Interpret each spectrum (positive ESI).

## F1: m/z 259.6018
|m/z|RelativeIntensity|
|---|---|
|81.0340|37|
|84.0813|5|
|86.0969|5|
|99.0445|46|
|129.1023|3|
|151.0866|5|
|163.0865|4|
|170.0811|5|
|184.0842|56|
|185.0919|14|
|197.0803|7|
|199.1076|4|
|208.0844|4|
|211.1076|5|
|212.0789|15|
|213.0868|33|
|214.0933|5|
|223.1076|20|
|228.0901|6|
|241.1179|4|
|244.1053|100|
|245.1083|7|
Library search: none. Formula: undetermined. It comes off at 0.7 min.

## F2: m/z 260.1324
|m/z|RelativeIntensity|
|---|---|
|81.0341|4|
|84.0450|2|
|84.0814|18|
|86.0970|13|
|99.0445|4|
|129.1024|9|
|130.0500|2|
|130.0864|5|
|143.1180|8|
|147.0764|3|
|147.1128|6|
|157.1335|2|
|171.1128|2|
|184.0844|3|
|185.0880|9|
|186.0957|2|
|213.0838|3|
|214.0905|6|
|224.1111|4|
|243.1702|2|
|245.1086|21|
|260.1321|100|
Likely formula C11H18N2O5 ([M+H]+, ion C11H19N2O5+). What was isolated is the M+1 isotope of that ion. Estimated probability 0.90. It comes off at 0.8 min.

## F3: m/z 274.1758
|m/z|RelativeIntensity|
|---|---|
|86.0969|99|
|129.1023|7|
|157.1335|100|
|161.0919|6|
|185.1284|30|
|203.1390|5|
Assigned ions: 185.1284 C9H17N2O2+, 157.1335 C8H17N2O+, 86.0969 C5H12N+. Likely formula C12H23N3O4 ([M+H]+, ion C12H24N3O4+). Class: Polypeptides. Estimated probability 0.99. It comes off at 1.5 min.
Possible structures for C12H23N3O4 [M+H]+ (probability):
- Ile-Ala-Ala, CCC(C)C(N)C(=O)NC(C)C(=O)NC(C)C(=O)O 0.13
- Leu-Ala-Ala, CC(C)CC(N)C(=O)NC(C)C(=O)NC(C)C(=O)O 0.07
- Ala-Ile-Ala, CCC(C)C(NC(=O)C(C)N)C(=O)NC(C)C(=O)O 0.05
- Ala-Leu-Ala, CC(C)CC(NC(=O)C(C)N)C(=O)NC(C)C(=O)O 0.03
- none of these 0.72

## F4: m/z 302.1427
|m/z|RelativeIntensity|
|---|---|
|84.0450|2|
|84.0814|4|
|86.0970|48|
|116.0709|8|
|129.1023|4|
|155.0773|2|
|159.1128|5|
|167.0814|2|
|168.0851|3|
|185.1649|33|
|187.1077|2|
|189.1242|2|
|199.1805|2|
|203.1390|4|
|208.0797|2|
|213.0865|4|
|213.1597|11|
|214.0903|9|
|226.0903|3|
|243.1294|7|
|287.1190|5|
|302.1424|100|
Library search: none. Formula: undetermined. Low-mass fragments fit 116.0709 C5H10NO2+, 86.0970 C5H12N+, 84.0814 C5H10N+. Often a marker: 86.0970 (leucine or isoleucine immonium); isomers are possible. It comes off at 1.7 min.

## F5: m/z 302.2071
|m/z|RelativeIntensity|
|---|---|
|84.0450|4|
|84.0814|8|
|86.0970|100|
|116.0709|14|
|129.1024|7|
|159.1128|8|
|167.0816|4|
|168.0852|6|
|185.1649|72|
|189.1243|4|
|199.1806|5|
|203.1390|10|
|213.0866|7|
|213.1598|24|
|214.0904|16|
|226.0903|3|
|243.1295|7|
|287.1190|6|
Likely formula C14H27N3O4 ([M+H]+, ion C14H28N3O4+). Estimated probability 1.00. It comes off at 1.7 min.
Possible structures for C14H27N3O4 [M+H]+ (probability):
- Ile-Val-Ala, CCC(C)C(N)C(=O)NC(C(=O)NC(C)C(=O)O)C(C)C 0.06
- Leu-Val-Ala, CC(C)CC(N)C(=O)NC(C(=O)NC(C)C(=O)O)C(C)C 0.04
- none of these 0.90

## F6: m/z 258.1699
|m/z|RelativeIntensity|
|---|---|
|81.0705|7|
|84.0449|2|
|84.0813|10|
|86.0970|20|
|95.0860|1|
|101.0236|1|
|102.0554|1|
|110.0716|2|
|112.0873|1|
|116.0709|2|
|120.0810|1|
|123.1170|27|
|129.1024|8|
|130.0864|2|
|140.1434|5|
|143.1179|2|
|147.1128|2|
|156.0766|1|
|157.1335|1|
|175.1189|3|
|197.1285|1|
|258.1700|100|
Likely formula C13H23NO4 ([M+H]+, ion C13H24NO4+). Estimated probability 0.90. It comes off at 2.2 min.
Possible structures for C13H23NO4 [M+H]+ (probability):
- 4-oxo-4-(2,2,6,6-tetramethylpiperidin-4-yl)oxybutanoic acid, CC1(C)CC(OC(=O)CCC(=O)O)CC(C)(C)N1 0.49
- none of these 0.51

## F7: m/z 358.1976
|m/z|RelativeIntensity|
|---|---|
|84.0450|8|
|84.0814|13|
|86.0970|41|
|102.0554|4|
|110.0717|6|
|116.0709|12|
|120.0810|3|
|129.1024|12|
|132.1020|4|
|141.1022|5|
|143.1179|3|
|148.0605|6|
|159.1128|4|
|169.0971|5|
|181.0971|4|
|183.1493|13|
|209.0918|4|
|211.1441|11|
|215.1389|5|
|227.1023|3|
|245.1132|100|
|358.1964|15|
Main product ions: 245.1132 C10H17N2O5+, 211.1441 C11H19N2O2+, 183.1493 C10H19N2O+, 116.0709 C5H10NO2+, 86.0970 C5H12N+, 84.0814 C5H10N+. [M+H]+ of C16H27N3O6; a weak lead is Ile-Pro-Glu, CCC(C)C(N)C(=O)N1CCCC1C(=O)NC(CCC(=O)O)C(=O)O or something close to it. Estimated probability 0.52. It comes off at 2.3 min.
Possible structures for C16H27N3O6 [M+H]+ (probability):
- Ile-Pro-Glu, CCC(C)C(N)C(=O)N1CCCC1C(=O)NC(CCC(=O)O)C(=O)O 0.19
- Leu-Pro-Glu, CC(C)CC(N)C(=O)N1CCCC1C(=O)NC(CCC(=O)O)C(=O)O 0.16
- none of these 0.65

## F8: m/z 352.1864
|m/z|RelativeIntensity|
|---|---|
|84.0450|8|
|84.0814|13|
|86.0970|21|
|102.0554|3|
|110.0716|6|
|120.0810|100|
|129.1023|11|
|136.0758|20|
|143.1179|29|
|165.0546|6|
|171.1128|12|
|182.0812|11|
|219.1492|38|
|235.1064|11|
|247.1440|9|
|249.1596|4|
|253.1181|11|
Likely formula C17H25N3O5 ([M+H]+, ion C17H26N3O5+). A better scan would help confirm this. Estimated probability 0.72. It comes off at 2.4 min.

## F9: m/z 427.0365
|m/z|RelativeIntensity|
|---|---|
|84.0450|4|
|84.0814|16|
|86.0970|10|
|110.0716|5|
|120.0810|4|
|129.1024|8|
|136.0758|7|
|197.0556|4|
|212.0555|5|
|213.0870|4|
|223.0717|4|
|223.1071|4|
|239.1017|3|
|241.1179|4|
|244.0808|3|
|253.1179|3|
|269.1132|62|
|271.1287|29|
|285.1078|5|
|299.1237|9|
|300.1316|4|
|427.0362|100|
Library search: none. Formula: undetermined. Low-mass fragments fit 136.0758 C8H10NO+, 86.0970 C5H12N+, 84.0814 C5H10N+. Often a marker: 86.0970 (leucine or isoleucine immonium), 84.0814 (lysine or pipecolate immonium); isomers are possible. It comes off at 2.5 min.

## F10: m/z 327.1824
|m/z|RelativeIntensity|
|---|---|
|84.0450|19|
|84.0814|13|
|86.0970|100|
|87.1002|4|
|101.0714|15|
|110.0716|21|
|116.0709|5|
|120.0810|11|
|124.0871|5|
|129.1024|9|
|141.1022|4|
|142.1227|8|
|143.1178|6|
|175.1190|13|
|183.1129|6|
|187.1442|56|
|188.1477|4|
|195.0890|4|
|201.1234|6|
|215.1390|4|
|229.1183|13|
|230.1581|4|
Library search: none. Ranked ion formulas (unconfirmed): C16H28N2O3P+ (score 0.12, explains 72%). Low-mass fragments fit 110.0716 C5H8N3+, 86.0970 C5H12N+, 84.0450 C4H6NO+. Often a marker: 110.0716 (histidine immonium), 86.0970 (leucine or isoleucine immonium), 84.0450 (glutamate or glutamine fragment); isomers are possible. It comes off at 2.8 min.

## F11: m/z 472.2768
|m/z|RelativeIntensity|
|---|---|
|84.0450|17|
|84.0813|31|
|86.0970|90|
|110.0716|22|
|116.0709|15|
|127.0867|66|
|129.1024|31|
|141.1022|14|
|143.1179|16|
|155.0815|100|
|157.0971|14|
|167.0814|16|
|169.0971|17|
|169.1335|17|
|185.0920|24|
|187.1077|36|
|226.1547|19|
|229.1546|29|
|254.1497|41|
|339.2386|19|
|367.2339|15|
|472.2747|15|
Likely formula C21H37N5O7 ([M+H]+, ion C21H38N5O7+). A better scan would help confirm this. Estimated probability 0.79. It comes off at 2.9 min.

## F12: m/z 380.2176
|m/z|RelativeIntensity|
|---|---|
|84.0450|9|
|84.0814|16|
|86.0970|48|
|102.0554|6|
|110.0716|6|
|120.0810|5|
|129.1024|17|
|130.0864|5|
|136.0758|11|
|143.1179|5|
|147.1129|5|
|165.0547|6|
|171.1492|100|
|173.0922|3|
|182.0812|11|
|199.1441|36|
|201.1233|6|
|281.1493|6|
[M+H]+ of C19H29N3O5; a weak lead is Val-Val-Tyr, CC(C)C(N)C(=O)NC(C(=O)NC(Cc1ccc(O)cc1)C(=O)O)C(C)C or something close to it. Class: Polypeptides. Estimated probability 0.52. It comes off at 3.0 min.
Possible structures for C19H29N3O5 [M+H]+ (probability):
- Val-Val-Tyr, CC(C)C(N)C(=O)NC(C(=O)NC(Cc1ccc(O)cc1)C(=O)O)C(C)C 0.30
- none of these 0.70

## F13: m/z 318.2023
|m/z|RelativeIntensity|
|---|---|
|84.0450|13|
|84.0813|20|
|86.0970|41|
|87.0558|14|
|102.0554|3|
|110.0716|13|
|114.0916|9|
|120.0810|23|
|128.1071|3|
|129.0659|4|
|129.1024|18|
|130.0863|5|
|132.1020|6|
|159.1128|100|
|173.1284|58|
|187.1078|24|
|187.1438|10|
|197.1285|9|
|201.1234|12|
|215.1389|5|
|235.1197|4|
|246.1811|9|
[M+H]+ of C14H27N3O5; a weak lead is Ser-Val-Leu, CC(C)CC(NC(=O)C(NC(=O)C(N)CO)C(C)C)C(=O)O or something close to it. Class: Carboxylic acids and derivatives. Estimated probability 0.51. It comes off at 3.0 min.
Possible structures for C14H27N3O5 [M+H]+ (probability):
- Ser-Val-Ile, CCC(C)C(NC(=O)C(NC(=O)C(N)CO)C(C)C)C(=O)O 0.20
- Ser-Val-Leu, CC(C)CC(NC(=O)C(NC(=O)C(N)CO)C(C)C)C(=O)O 0.15
- Ser-Leu-Val, CC(C)CC(NC(=O)C(N)CO)C(=O)NC(C(=O)O)C(C)C 0.07
- none of these 0.58

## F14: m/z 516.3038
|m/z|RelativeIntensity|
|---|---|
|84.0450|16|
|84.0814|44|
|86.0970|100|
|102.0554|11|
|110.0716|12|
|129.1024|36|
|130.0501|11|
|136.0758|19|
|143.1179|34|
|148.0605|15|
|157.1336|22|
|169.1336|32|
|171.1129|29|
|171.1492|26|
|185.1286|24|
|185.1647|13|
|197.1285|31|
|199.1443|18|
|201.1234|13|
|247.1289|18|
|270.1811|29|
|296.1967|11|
Likely formula C23H41N5O8 ([M+H]+, ion C23H42N5O8+). A better scan would help confirm this. Estimated probability 0.86. It comes off at 3.6 min.

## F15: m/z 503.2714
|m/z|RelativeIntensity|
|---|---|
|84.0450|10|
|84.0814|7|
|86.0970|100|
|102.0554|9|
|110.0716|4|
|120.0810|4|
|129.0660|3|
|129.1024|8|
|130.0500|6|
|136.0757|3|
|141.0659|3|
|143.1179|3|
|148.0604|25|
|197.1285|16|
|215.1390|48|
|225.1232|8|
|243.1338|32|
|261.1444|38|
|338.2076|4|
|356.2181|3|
[M+H]+ of C22H38N4O9; a weak lead is CC(C)CC(N)C(=O)NC(CCC(=O)O)C(=O)NC(CCC(=O)O)C(=O)NC(CC(C)C)C(=O)O or something close to it. Class: Polypeptides. Estimated probability 0.52. It comes off at 3.6 min.
Possible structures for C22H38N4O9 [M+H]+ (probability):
- CC(C)CC(N)C(=O)NC(CCC(=O)O)C(=O)NC(CCC(=O)O)C(=O)NC(CC(C)C)C(=O)O 0.34
- none of these 0.66

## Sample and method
Study organism: Lingulodinium
Acquired on: Q Exactive
Preparation in this study: PPL solid-phase extraction of seawater DOM and sea spray aerosol samples; untargeted LC-MS/MS on a Q Exactive in positive mode.
Method: positive mode
Setting: coastal pier, red tide bloom
Material: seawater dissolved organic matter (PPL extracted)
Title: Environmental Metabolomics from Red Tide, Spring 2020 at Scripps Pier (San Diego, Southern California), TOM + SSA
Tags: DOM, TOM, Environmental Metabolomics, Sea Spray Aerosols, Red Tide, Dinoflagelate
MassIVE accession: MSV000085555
